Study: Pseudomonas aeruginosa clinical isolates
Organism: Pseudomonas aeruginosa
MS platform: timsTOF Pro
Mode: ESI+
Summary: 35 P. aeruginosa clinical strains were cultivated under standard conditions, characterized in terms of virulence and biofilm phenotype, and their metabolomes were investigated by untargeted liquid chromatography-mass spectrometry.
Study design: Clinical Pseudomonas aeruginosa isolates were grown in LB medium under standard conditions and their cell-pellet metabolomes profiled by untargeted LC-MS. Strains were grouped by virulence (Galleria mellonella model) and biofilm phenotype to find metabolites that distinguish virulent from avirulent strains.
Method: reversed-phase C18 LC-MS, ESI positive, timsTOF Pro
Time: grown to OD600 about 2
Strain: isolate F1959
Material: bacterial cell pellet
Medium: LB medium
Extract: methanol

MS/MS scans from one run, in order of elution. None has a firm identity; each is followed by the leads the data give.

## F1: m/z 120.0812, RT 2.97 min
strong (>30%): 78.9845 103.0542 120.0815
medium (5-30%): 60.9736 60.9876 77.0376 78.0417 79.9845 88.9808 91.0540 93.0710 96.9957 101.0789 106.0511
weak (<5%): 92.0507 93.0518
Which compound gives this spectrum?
Best ion formula, uncertain: C8H10N+. Possibly formed in the source. Much of the strong signal is not assigned to this ion.

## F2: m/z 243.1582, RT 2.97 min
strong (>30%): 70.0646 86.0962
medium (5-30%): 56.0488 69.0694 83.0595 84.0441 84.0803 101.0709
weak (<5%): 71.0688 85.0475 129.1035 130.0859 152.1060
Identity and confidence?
By mass alone: 86.0962 C5H12N+, 84.0803 C5H10N+, 70.0646 C4H8N+, 69.0694 C5H9+, 56.0488 C3H6N+.

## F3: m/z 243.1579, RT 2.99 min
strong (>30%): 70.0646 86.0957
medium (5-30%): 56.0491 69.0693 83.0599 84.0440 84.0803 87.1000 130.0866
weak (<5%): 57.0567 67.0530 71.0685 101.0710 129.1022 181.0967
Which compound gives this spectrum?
By mass alone: 84.0803 C5H10N+, 83.0599 C4H7N2+, 70.0646 C4H8N+, 69.0693 C5H9+, 56.0491 C3H6N+.

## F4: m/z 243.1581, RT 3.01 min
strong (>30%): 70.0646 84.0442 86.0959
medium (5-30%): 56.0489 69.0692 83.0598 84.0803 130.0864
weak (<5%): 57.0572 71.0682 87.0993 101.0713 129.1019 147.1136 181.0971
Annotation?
By mass alone: 86.0959 C5H12N+, 84.0803 C5H10N+, 83.0598 C4H7N2+, 70.0646 C4H8N+, 69.0692 C5H9+, 56.0489 C3H6N+.

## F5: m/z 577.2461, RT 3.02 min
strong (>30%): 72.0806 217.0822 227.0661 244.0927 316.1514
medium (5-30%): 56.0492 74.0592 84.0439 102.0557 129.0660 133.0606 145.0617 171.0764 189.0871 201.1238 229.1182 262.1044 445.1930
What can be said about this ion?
C22H37N6O12+; most likely C22H36N6O12 as [M+H]+. No structure assigned. (p = 0.89).
Annotated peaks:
- 56.0492 C3H6N+
- 72.0806 C4H10N+
- 74.0592 C3H8NO+
- 84.0439 C4H6NO+
- 102.0557 C4H8NO2+
- 129.0660 C5H9N2O2+
- 133.0606 C4H9N2O3+
- 145.0617 C5H9N2O3+
- 171.0764 C7H11N2O3+
- 189.0871 C7H13N2O4+
- 201.1238 C9H17N2O3+
- 217.0822 C8H13N2O5+
- 227.0661 C9H11N2O5+
- 229.1182 C10H17N2O4+
- 244.0927 C9H14N3O5+
- 262.1044 C9H16N3O6+
- 316.1514 C13H22N3O6+
- 445.1930 C18H29N4O9+ (C4H8N2O3 lost)
Chance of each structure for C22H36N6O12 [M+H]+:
- CC(C)C(NC(=O)C(CC(=O)O)NC(=O)C(N)C(C)O)C(=O)NC(CCC(=O)O)C(=O)NC(CC(N)=O)C(=O)O (in silico): 0.10
- other: 0.90

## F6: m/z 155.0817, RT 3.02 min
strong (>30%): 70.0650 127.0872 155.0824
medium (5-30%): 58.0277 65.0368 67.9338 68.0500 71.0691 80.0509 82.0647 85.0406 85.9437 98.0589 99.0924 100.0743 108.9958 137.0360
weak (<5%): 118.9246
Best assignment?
[M+H]+ of C7H10N2O2; probably Cyclo-prolylglycine, O=C1NCC(=O)N2CCCC12 or a near isomer. This scan alone may not settle the call. (p = 0.86).
Annotated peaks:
- 68.0500 C4H6N+ (C3H5NO2 lost)
- 70.0650 C4H8N+ (C3H3NO2 lost)
- 82.0647 C5H8N+ (C2H3NO2 lost)
- 85.0406 C3H5N2O+ (C4H6O lost)
- 99.0924 C5H11N2+ (C2O2 lost)
- 127.0872 C6H11N2O+ (CO lost)
- 155.0824 C7H11N2O2+ (precursor)
Chance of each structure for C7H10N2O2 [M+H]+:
- Cyclo-prolylglycine, O=C1NCC(=O)N2CCCC12: 0.86
- other: 0.14

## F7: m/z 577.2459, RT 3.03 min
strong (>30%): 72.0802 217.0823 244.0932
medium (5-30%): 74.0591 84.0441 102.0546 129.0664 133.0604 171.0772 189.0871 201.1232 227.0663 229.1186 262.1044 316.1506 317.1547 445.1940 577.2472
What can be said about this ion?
C22H37N6O12+; most likely C22H36N6O12 as [M+H]+. No structure assigned. (p = 0.90).
Annotated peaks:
- 72.0802 C4H10N+
- 84.0441 C4H6NO+
- 102.0546 C4H8NO2+
- 129.0664 C5H9N2O2+
- 133.0604 C4H9N2O3+
- 171.0772 C7H11N2O3+
- 189.0871 C7H13N2O4+
- 201.1232 C9H17N2O3+
- 217.0823 C8H13N2O5+
- 227.0663 C9H11N2O5+
- 229.1186 C10H17N2O4+
- 244.0932 C9H14N3O5+
- 262.1044 C9H16N3O6+
- 316.1506 C13H22N3O6+
- 445.1940 C18H29N4O9+ (C4H8N2O3 lost)
- 577.2472 C22H37N6O12+ (precursor)
Chance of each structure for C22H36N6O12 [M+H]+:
- CC(C)C(NC(=O)C(CC(=O)O)NC(=O)C(N)C(C)O)C(=O)NC(CCC(=O)O)C(=O)NC(CC(N)=O)C(=O)O (in silico): 0.10
- other: 0.90

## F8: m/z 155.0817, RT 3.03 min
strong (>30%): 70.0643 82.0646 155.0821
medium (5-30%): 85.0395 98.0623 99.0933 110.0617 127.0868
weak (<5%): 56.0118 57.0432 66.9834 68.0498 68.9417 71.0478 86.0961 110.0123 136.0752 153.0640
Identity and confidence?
[M+H]+ of C7H10N2O2; probably Cyclo-prolylglycine, O=C1NCC(=O)N2CCCC12 or a near isomer. This scan alone may not settle the call. (p = 0.84).
Annotated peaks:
- 70.0643 C4H8N+ (C3H3NO2 lost)
- 82.0646 C5H8N+ (C2H3NO2 lost)
- 85.0395 C3H5N2O+ (C4H6O lost)
- 127.0868 C6H11N2O+ (CO lost)
- 155.0821 C7H11N2O2+ (precursor)
Chance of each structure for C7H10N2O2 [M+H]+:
- Cyclo-prolylglycine, O=C1NCC(=O)N2CCCC12: 0.84
- other: 0.16

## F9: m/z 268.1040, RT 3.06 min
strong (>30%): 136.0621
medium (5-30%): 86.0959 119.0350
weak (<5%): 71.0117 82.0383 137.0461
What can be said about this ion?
Tentatively Adenosine, Nc1ncnc2c1ncn2C1OC(CO)C(O)C1O (C10H13N5O4, [M+H]+). Class: Purine nucleosides. (p = 0.69).
Annotated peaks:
- 136.0621 C5H6N5+ (C5H8O4 lost)
- 137.0461 C5H5N4O+ (C5H9NO3 lost)
Chance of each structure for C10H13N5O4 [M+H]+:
- Adenosine, Nc1ncnc2c1ncn2C1OC(CO)C(O)C1O: 0.69
- other: 0.31

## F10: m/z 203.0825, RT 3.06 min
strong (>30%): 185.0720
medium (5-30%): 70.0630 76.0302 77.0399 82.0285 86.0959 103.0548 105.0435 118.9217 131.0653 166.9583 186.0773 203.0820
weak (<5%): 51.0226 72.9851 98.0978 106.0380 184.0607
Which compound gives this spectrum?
Tentatively Vasicinone, O=c1c2ccccc2nc2n1CCC2O (C11H10N2O2, [M+H]+). This scan alone may not settle the call. (p = 0.53).
Annotated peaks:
- 51.0226 C4H3+ (C7H8N2O2 lost)
- 82.0285 C4H4NO+ (C7H7NO lost)
- 103.0548 C8H7+ (C3H4N2O2 lost)
- 185.0720 C11H9N2O+ (H2O lost)
- 203.0820 C11H11N2O2+ (precursor)
Chance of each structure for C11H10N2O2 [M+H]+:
- Vasicinone, O=c1c2ccccc2nc2n1CCC2O: 0.53
- other: 0.47

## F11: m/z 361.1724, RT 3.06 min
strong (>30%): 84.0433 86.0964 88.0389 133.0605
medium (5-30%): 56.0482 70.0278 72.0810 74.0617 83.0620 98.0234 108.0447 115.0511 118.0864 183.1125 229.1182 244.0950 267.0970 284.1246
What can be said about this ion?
[M+H]+ of C14H24N4O7; a weak lead is Asp-Gln-Val, CC(C)C(NC(=O)C(CCC(N)=O)NC(=O)C(N)CC(=O)O)C(=O)O or something close to it. (p = 0.68).
Annotated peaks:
- 72.0810 C4H10N+
- 86.0964 C5H12N+
- 88.0389 C3H6NO2+
- 98.0234 C4H4NO2+
- 108.0447 C6H6NO+
- 115.0511 C4H7N2O2+
- 118.0864 C5H12NO2+
- 133.0605 C4H9N2O3+
- 183.1125 C9H15N2O2+ (C5H10N2O5 lost)
- 229.1182 C10H17N2O4+ (C4H8N2O3 lost)
- 267.0970 C12H15N2O5+ (C2H10N2O2 lost)
- 284.1246 C12H18N3O5+ (C2H7NO2 lost)
Chance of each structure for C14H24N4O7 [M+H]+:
- Asp-Gln-Val, CC(C)C(NC(=O)C(CCC(N)=O)NC(=O)C(N)CC(=O)O)C(=O)O: 0.68
- other: 0.32

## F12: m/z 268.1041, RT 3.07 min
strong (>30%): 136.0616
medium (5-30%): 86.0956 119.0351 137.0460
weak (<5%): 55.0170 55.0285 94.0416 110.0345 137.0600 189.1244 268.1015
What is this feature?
Tentatively Adenosine, Nc1ncnc2c1ncn2C1OC(CO)C(O)C1O (C10H13N5O4, [M+H]+). (p = 0.68).
Annotated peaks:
- 119.0351 C5H3N4+ (C5H11NO4 lost)
- 136.0616 C5H6N5+ (C5H8O4 lost)
- 137.0460 C5H5N4O+ (C5H9NO3 lost)
- 268.1015 C10H14N5O4+ (precursor)
Chance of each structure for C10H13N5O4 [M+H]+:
- Adenosine, Nc1ncnc2c1ncn2C1OC(CO)C(O)C1O: 0.68
- other: 0.32

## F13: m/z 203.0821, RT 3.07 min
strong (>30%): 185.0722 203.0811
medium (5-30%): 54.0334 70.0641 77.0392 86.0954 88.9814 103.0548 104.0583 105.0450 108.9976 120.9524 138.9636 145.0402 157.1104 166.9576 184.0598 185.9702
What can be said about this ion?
Best ion formula, uncertain: C11H11N2O2+.

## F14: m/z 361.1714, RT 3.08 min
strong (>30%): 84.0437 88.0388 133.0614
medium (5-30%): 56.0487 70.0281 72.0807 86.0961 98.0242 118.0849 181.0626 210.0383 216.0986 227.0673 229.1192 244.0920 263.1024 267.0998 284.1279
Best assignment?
[M+H]+ of C14H24N4O7; probably Asp-Gln-Val, CC(C)C(NC(=O)C(CCC(N)=O)NC(=O)C(N)CC(=O)O)C(=O)O or a near isomer. (p = 0.71).
Annotated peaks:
- 56.0487 C3H6N+
- 70.0281 C3H4NO+
- 72.0807 C4H10N+
- 84.0437 C4H6NO+
- 86.0961 C5H12N+
- 88.0388 C3H6NO2+
- 98.0242 C4H4NO2+
- 133.0614 C4H9N2O3+
- 216.0986 C8H14N3O4+ (C6H11NO3 lost)
- 227.0673 C9H11N2O5+ (C5H14N2O2 lost)
- 229.1192 C10H17N2O4+ (C4H8N2O3 lost)
- 244.0920 C9H14N3O5+ (C5H11NO2 lost)
- 263.1024 C13H15N2O4+ (CH10N2O3 lost)
Chance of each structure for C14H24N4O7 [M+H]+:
- Asp-Gln-Val, CC(C)C(NC(=O)C(CCC(N)=O)NC(=O)C(N)CC(=O)O)C(=O)O: 0.71
- other: 0.29

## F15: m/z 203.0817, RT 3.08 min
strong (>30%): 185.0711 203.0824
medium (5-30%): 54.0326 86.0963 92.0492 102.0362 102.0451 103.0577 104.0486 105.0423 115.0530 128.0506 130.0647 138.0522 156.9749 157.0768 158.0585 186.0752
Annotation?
Tentatively Vasicinone, O=c1c2ccccc2nc2n1CCC2O (C11H10N2O2, [M+H]+). (p = 0.61).
Annotated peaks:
- 92.0492 C6H6N+ (C5H5NO2 lost)
- 104.0486 C7H6N+ (C4H5NO2 lost)
- 130.0647 C9H8N+ (C2H3NO2 lost)
- 157.0768 C10H9N2+ (CH2O2 lost)
- 185.0711 C11H9N2O+ (H2O lost)
- 203.0824 C11H11N2O2+ (precursor)
Chance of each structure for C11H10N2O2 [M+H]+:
- Vasicinone, O=c1c2ccccc2nc2n1CCC2O: 0.61
- other: 0.39

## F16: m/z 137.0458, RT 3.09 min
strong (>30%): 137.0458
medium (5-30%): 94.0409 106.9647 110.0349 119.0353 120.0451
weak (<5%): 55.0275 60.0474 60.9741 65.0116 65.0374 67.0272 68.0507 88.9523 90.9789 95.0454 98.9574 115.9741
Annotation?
C5H5N4O+; most likely C5H4N4O as [M+H]+. No structure assigned.

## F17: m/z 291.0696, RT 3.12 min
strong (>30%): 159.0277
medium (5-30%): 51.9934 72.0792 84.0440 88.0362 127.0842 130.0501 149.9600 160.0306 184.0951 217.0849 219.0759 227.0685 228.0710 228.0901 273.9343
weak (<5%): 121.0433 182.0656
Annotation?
Best ion formula, uncertain: C10H12N4NaO5+. This scan alone may not settle the call. (p = 0.85).
Annotated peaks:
- 84.0440 C4H6NO+
- 130.0501 C5H8NO3+ (C5H4N3NaO2 lost)
- 159.0277 C5H4N4NaO+ (C5H8O4 lost)
Chance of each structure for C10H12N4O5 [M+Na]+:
- Inosine, O=c1nc[nH]c2c1ncn2C1OC(CO)C(O)C1O: 0.18
- other: 0.82

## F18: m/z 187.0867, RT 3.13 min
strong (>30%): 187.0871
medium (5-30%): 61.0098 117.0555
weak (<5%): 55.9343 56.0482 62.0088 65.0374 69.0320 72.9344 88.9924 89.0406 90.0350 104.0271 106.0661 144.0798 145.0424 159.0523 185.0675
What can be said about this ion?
Best ion formula, uncertain: C11H11N2O+. This scan alone may not settle the call.

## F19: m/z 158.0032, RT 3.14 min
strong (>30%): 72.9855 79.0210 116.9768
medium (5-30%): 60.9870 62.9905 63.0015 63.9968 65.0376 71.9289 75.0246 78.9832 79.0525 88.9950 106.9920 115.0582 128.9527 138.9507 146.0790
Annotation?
Reads as inorganic or metal-containing ion. (p = 0.80)

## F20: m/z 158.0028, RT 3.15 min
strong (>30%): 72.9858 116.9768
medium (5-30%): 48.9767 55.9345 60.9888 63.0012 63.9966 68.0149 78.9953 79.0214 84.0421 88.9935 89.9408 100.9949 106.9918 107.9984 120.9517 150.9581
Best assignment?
Reads as inorganic or metal-containing ion. (p = 0.80)

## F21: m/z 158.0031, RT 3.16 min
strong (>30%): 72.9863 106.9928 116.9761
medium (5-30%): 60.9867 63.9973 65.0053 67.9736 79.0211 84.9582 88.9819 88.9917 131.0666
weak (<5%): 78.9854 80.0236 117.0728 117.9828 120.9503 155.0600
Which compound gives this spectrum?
Reads as inorganic or metal-containing ion. (p = 0.80)

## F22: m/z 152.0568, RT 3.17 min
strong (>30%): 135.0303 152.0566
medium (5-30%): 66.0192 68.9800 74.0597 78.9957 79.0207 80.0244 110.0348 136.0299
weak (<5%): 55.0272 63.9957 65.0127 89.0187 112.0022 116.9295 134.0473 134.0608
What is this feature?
Composition C5H6N5O+; not identified further. This scan alone may not settle the call. (p = 0.98).
Annotated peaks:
- 65.0127 C3HN2+ (C2H5N3O lost)
- 80.0244 C3H2N3+ (C2H4N2O lost)
- 110.0348 C4H4N3O+ (CH2N2 lost)
- 135.0303 C5H3N4O+ (NH3 lost)
- 152.0566 C5H6N5O+ (precursor)

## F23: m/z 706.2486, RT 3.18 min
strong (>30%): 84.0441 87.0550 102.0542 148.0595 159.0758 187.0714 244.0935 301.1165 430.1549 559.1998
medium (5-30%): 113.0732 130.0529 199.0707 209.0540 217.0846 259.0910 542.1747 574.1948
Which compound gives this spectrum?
Candidate ion formulas, none certain: C36H35F3N5O7+ (96% of fragment height). By mass alone: 159.0758 C6H11N2O3+, 102.0542 C4H8NO2+, 87.0550 C3H7N2O+, 84.0441 C4H6NO+.

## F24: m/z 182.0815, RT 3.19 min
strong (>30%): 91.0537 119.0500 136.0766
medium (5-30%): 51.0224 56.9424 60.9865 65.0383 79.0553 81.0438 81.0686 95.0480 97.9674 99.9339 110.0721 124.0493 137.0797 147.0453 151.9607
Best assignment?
Tentatively Tyrosine, NC(Cc1ccc(O)cc1)C(=O)O (C9H11NO3, [M+H]+). (p = 0.50).
Annotated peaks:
- 51.0224 C4H3+ (C5H9NO3 lost)
- 65.0383 C5H5+ (C4H7NO3 lost)
- 91.0537 C7H7+ (C2H5NO3 lost)
- 119.0500 C8H7O+ (CH5NO2 lost)
- 136.0766 C8H10NO+ (CH2O2 lost)
Chance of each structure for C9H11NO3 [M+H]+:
- Tyrosine, NC(Cc1ccc(O)cc1)C(=O)O: 0.50
- o-Tyrosine, NC(Cc1ccccc1O)C(=O)O: 0.27
- other: 0.23

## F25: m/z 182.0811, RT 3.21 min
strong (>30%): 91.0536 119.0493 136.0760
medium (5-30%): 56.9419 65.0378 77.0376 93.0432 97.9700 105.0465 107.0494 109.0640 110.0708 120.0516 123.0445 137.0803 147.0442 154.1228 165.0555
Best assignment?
[M+H]+ of C9H11NO3; probably Tyrosine, NC(Cc1ccc(O)cc1)C(=O)O or a near isomer. (p = 0.86).
Annotated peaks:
- 65.0378 C5H5+ (C4H7NO3 lost)
- 91.0536 C7H7+ (C2H5NO3 lost)
- 107.0494 C7H7O+ (C2H5NO2 lost)
- 109.0640 C7H9O+ (C2H3NO2 lost)
- 119.0493 C8H7O+ (CH5NO2 lost)
- 123.0445 C7H7O2+ (C2H5NO lost)
- 136.0760 C8H10NO+ (CH2O2 lost)
- 147.0442 C9H7O2+ (H2O + NH3 lost)
- 165.0555 C9H9O3+ (NH3 lost)
Chance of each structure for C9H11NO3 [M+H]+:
- Tyrosine, NC(Cc1ccc(O)cc1)C(=O)O: 0.44
- other: 0.56
